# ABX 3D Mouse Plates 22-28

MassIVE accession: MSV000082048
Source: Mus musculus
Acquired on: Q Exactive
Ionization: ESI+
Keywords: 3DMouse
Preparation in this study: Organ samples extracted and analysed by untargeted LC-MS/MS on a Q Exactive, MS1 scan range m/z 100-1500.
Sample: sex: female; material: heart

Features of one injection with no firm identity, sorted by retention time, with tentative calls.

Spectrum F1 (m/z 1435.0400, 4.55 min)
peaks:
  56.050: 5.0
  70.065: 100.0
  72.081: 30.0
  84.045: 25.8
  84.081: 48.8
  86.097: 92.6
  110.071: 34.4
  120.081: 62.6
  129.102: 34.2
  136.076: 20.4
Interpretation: Small ions: 136.076 C8H10NO+, 129.102 C6H13N2O+, 120.081 C8H10N+, 110.071 C5H8N3+, 86.097 C5H12N+, 84.081 C5H10N+, 84.045 C4H6NO+, 72.081 C4H10N+, 70.065 C4H8N+, 56.050 C3H6N+.

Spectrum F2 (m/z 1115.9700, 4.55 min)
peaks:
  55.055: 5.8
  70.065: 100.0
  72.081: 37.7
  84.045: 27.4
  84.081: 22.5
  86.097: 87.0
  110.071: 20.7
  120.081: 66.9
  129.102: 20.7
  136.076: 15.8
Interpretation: Small ions: 136.076 C8H10NO+, 129.102 C6H13N2O+, 120.081 C8H10N+, 110.071 C5H8N3+, 86.097 C5H12N+, 84.081 C5H10N+, 84.045 C4H6NO+, 72.081 C4H10N+, 70.065 C4H8N+, 55.055 C4H7+.

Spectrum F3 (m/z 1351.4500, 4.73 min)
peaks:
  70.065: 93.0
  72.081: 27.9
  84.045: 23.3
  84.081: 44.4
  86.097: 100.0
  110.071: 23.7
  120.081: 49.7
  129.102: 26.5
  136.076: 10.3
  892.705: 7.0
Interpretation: Small ions: 136.076 C8H10NO+, 129.102 C6H13N2O+, 120.081 C8H10N+, 110.071 C5H8N3+, 86.097 C5H12N+, 84.081 C5H10N+, 84.045 C4H6NO+, 72.081 C4H10N+, 70.065 C4H8N+.

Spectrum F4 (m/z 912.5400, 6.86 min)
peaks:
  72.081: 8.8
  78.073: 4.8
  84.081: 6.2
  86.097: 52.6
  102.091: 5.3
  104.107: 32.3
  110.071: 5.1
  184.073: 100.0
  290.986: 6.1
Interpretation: Small ions: 110.071 C5H8N3+, 104.107 C5H14NO+, 102.091 C5H12NO+, 86.097 C5H12N+, 84.081 C5H10N+, 72.081 C4H10N+.

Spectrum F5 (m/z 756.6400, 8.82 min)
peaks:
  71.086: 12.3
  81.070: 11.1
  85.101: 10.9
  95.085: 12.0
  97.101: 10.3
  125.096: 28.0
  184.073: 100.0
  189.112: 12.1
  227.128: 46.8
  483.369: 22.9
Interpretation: Small ions: 125.096 C8H13O+, 97.101 C7H13+, 95.085 C7H11+, 85.101 C6H13+, 81.070 C6H9+, 71.086 C5H11+.

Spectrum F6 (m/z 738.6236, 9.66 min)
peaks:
  57.070: 32.3  # C4H9+
  67.055: 11.5  # C5H7+
  71.086: 12.7  # C5H11+
  81.070: 100.0  # C6H9+
  83.086: 15.6  # C6H11+
  95.086: 30.0  # C7H11+
  97.102: 16.5  # C7H13+
  127.075: 11.4  # C7H11O2+
  439.342: 53.2  # C26H47O5+
  465.356: 47.1
Interpretation: Best ion formula, uncertain: C44H84NO7+.

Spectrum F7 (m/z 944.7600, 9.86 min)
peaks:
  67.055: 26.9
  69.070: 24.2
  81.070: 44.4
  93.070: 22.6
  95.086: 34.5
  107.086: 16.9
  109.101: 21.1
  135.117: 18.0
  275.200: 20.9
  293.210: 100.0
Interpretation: Small ions: 135.117 C10H15+, 109.101 C8H13+, 107.086 C8H11+, 95.086 C7H11+, 93.070 C7H9+, 81.070 C6H9+, 69.070 C5H9+, 67.055 C5H7+.

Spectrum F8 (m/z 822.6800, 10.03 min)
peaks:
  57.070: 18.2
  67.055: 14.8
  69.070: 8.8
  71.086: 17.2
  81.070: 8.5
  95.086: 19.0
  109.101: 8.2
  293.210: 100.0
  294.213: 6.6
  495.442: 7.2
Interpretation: Best ion formula, uncertain: C49H92NO8+.

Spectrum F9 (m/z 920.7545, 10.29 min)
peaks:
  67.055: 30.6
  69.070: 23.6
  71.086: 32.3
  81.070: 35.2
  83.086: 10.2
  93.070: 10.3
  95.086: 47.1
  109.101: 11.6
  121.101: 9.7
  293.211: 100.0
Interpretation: Small ions: 121.101 C9H13+, 109.101 C8H13+, 95.086 C7H11+, 93.070 C7H9+, 83.086 C6H11+, 81.070 C6H9+, 71.086 C5H11+, 69.070 C5H9+, 67.055 C5H7+.

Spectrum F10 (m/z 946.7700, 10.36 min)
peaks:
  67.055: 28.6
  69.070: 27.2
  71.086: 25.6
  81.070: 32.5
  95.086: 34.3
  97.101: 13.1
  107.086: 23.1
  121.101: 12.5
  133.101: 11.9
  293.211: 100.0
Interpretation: Small ions: 133.101 C10H13+, 121.101 C9H13+, 107.086 C8H11+, 97.101 C7H13+, 95.086 C7H11+, 81.070 C6H9+, 71.086 C5H11+, 69.070 C5H9+, 67.055 C5H7+.
